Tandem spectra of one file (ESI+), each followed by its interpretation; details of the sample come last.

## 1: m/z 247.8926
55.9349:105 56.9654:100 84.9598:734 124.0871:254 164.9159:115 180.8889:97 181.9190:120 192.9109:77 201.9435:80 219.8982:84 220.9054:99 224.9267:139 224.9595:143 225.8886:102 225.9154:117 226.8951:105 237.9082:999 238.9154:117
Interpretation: Reads as inorganic or metal-containing ion. RT 12.1 min.

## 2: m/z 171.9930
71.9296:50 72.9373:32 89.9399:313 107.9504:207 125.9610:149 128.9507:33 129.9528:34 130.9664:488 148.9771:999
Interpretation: Reads as inorganic or metal-containing ion. RT 12.1 min.

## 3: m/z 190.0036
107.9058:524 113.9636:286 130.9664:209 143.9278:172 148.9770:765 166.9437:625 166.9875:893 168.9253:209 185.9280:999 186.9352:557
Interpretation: Reads as inorganic or metal-containing ion. RT 12.1 min.

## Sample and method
Species: Mus musculus
Mass spectrometer: Q Exactive
Run details: method: C18 reverse phase, positive ESI, Q Exactive; extract: methanol-water (1:1); sex: female; material: vagina
Data set: ABX 3D Mouse Plates 17-21
Repository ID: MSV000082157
